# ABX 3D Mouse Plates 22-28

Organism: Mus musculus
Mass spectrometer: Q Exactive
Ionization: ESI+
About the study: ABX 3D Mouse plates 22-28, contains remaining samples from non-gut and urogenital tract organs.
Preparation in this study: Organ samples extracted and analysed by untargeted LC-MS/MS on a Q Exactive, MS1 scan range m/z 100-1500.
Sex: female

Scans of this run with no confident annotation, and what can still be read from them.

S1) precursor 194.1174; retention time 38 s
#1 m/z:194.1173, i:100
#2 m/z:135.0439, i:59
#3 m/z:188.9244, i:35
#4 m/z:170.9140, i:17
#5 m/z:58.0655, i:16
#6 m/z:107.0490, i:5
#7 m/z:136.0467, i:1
[M]+ of C11H16NO2; a weak lead is (4-carboxyphenyl)methyl-trimethylazanium, C[N+](C)(C)Cc1ccc(C(=O)O)cc1 or something close to it. Class: Benzene and substituted derivatives.
Fragment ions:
m/z 58.0655 C3H8N+ (loss of C8H8O2)
m/z 107.0490 C7H7O+ (loss of C4H9NO)
m/z 135.0439 C8H7O2+ (loss of C3H9N)
m/z 194.1173 C11H16NO2+ (precursor)
Possible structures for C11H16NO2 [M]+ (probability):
(4-carboxyphenyl)methyl-trimethylazanium, C[N+](C)(C)Cc1ccc(C(=O)O)cc1 (0.39)
(3-carboxyphenyl)methyl-trimethylazanium, C[N+](C)(C)Cc1cccc(C(=O)O)c1 (0.03)
not listed (0.58)

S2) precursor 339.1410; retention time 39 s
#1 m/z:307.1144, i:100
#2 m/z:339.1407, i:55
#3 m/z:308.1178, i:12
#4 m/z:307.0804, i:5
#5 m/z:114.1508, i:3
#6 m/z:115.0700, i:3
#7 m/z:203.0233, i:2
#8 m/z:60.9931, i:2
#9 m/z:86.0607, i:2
Ion formula probably C15H24NaO7+. This scan alone may not settle the call.
Fragment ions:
m/z 307.1144 C14H20NaO6+ (loss of CH4O)
m/z 339.1407 C15H24NaO7+ (precursor)

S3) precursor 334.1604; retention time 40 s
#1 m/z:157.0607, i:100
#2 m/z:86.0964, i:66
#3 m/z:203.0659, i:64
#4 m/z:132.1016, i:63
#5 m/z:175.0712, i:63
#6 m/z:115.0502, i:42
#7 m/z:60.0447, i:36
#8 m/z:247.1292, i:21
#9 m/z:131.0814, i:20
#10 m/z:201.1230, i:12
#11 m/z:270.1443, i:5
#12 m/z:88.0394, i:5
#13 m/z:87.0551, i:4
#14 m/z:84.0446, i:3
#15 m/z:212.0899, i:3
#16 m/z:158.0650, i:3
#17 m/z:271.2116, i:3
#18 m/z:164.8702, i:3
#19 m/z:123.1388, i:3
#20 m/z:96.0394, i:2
[M+H]+ of C13H23N3O7; a weak lead is Ser-Asp-Leu, CC(C)CC(NC(=O)C(CC(=O)O)NC(=O)C(N)CO)C(=O)O or something close to it.
Fragment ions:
m/z 60.0447 C2H6NO+
m/z 86.0964 C5H12N+
m/z 88.0394 C3H6NO2+
m/z 115.0502 C4H7N2O2+
m/z 131.0814 C5H11N2O2+
m/z 132.1016 C6H14NO2+
m/z 157.0607 C6H9N2O3+ (loss of C7H15NO4)
m/z 175.0712 C6H11N2O4+ (loss of C7H13NO3)
m/z 201.1230 C9H17N2O3+ (loss of C4H7NO4)
m/z 203.0659 C7H11N2O5+ (loss of C6H13NO2)
m/z 247.1292 C10H19N2O5+ (loss of C3H5NO2)
m/z 270.1443 C12H20N3O4+ (loss of CH2O2 + H2O)
Possible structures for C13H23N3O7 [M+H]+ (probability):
Ser-Asp-Leu, CC(C)CC(NC(=O)C(CC(=O)O)NC(=O)C(N)CO)C(=O)O (0.23)
Ser-Asp-Ile, CCC(C)C(NC(=O)C(CC(=O)O)NC(=O)C(N)CO)C(=O)O (0.08)
not listed (0.69)

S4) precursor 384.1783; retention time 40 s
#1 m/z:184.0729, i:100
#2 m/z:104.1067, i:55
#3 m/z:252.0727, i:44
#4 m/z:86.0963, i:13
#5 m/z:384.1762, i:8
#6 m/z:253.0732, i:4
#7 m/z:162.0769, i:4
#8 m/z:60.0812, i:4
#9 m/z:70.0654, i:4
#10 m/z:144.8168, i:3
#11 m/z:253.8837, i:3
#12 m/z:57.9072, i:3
Tentatively the lipid LPC 7:1;O (C15H30NO8P, [M+H]+). This scan alone may not settle the call.
Fragment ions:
m/z 86.0963 C5H12N+
m/z 104.1067 C5H14NO+
m/z 184.0729 C5H15NO4P+
m/z 384.1762 C15H31NO8P+ (precursor)

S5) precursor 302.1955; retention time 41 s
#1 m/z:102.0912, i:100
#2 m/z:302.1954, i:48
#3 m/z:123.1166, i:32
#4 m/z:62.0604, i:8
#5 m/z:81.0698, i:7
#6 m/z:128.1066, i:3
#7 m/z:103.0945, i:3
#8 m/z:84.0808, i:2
Tentatively CC1(C)CC(OC(=O)CCC(=O)O)CC(C)(C)N1CCO (C15H27NO5, [M+H]+).
Fragment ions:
m/z 62.0604 C2H8NO+
m/z 81.0698 C6H9+
m/z 102.0912 C5H12NO+
m/z 123.1166 C9H15+ (loss of C6H13NO5)
m/z 302.1954 C15H28NO5+ (precursor)
Possible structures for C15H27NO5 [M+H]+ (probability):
CC1(C)CC(OC(=O)CCC(=O)O)CC(C)(C)N1CCO (0.66)
CC1(C)CC(O)CC(C)(C)N1CCOC(=O)CCC(=O)O (0.05)
CCON1C(C)(C)CC(OC(=O)CCC(=O)O)CC1(C)C (0.04)
CC(O)N1C(C)(C)CC(OC(=O)CCC(=O)O)CC1(C)C (0.03)
not listed (0.22)

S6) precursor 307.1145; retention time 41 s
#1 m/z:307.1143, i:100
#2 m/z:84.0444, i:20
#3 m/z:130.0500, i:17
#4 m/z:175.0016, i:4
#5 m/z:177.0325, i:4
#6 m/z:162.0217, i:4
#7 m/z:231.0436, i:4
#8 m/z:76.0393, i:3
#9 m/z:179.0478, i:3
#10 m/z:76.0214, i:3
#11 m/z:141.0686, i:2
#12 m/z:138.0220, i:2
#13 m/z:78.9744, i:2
Fragments with one fitting formula: 130.0500 C5H8NO3+, 84.0444 C4H6NO+, 76.0393 C2H6NO2+. Possible markers: 84.0444 (glutamate or glutamine fragment).

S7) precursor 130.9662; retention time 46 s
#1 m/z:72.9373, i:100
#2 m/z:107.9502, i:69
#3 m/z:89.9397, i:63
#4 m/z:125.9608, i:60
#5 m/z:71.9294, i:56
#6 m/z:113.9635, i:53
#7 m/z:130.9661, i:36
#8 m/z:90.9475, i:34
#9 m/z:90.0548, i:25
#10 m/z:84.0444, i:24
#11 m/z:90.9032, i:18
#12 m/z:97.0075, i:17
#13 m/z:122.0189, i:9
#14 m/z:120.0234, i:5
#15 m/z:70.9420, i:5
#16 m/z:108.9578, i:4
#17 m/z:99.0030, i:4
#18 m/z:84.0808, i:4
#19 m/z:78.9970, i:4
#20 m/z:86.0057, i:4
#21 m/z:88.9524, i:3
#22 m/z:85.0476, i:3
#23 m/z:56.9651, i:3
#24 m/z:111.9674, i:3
Likely iron adduct ion: FeC2H5NO2+.

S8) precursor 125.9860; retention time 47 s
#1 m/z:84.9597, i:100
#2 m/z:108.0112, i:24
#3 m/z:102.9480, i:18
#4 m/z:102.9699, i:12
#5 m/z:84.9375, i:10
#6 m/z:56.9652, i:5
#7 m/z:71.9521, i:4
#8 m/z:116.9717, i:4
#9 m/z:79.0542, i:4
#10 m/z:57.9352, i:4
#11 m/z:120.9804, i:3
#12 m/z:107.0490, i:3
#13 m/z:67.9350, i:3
Reads as inorganic or metal-containing ion.

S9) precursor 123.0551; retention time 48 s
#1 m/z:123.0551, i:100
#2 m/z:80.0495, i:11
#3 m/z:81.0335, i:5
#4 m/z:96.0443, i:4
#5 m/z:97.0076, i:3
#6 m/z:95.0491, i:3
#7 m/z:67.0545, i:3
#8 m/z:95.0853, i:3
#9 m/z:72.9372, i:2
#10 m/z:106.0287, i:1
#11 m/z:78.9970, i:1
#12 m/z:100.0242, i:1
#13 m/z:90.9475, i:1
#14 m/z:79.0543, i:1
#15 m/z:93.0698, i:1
Likely Nicotinamide, NC(=O)c1cccnc1 (C6H6N2O, [M+H]+).
Fragment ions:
m/z 67.0545 C5H7+ (loss of CN2O)
m/z 80.0495 C5H6N+ (loss of HNCO)
m/z 81.0335 C5H5O+ (loss of CH2N2)
m/z 96.0443 C5H6NO+ (loss of HCN)
m/z 106.0287 C6H4NO+ (loss of NH3)
m/z 123.0551 C6H7N2O+ (precursor)
Possible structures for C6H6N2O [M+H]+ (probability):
Nicotinamide, NC(=O)c1cccnc1 (0.90)
not listed (0.10)

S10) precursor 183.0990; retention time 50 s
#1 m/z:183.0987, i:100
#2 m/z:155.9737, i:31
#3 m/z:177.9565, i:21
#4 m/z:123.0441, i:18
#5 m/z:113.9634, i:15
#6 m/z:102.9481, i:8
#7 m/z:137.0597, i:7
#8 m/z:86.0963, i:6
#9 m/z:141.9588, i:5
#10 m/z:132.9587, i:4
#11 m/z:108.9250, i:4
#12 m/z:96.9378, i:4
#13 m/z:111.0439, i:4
Reads as inorganic or metal-containing ion. This scan alone may not settle the call.

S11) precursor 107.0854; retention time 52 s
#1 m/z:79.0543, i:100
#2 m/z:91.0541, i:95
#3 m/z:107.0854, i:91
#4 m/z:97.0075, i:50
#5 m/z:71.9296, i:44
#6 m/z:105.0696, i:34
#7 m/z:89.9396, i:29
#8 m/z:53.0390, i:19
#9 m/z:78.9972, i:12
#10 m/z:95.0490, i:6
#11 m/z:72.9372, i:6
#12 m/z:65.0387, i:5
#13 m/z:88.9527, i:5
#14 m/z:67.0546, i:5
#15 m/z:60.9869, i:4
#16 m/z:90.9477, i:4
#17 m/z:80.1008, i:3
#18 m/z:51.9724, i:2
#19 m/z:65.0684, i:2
Ion formula probably C8H11+. This scan alone may not settle the call.
Fragment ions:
m/z 53.0390 C4H5+ (loss of C4H6)
m/z 65.0387 C5H5+ (loss of C3H6)
m/z 67.0546 C5H7+ (loss of C3H4)
m/z 79.0543 C6H7+ (loss of C2H4)
m/z 91.0541 C7H7+ (loss of CH4)
m/z 107.0854 C8H11+ (precursor)

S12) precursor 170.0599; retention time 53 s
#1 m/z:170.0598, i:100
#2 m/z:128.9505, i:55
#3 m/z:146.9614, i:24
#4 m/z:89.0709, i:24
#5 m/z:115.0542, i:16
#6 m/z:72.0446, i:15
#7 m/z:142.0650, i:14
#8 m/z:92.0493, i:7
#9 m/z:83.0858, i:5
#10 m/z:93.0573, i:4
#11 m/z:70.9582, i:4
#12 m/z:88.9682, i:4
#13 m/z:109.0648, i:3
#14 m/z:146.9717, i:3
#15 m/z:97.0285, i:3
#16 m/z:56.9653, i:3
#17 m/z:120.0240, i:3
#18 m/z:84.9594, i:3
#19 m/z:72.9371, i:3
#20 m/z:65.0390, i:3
Tentatively Indoleacrylic acid, O=C(O)C=Cc1c[nH]c2ccccc12 (C11H9NO2, [M+H-H2O]+).

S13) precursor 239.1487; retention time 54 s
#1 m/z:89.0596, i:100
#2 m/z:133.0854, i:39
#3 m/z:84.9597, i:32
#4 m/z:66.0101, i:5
Likely pentaethylene glycol, OCCOCCOCCOCCOCCO (C10H22O6, [M+H]+).
Fragment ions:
m/z 89.0596 C4H9O2+ (loss of C6H14O4)
m/z 133.0854 C6H13O3+ (loss of C4H10O3)
Possible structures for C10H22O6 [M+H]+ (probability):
pentaethylene glycol, OCCOCCOCCOCCOCCO (0.80)
not listed (0.20)

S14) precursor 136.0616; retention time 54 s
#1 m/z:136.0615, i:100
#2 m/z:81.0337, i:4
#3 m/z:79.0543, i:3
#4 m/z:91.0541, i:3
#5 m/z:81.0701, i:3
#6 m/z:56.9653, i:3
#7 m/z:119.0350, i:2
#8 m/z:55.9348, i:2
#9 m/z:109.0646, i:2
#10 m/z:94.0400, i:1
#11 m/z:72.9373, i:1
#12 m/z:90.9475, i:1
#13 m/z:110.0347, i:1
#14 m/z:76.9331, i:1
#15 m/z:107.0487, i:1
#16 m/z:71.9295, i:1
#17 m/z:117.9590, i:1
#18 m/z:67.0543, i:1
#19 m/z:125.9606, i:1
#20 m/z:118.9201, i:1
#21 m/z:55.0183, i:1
Ion formula probably C5H6N5+.

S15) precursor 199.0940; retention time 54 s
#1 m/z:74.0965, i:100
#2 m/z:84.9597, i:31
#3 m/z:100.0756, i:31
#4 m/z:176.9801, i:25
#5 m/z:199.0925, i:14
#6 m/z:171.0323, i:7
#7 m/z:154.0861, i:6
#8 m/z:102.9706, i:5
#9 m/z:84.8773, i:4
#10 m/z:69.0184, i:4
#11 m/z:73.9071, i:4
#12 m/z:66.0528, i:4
Fragments with one fitting formula: 154.0861 C8H12NO2+.
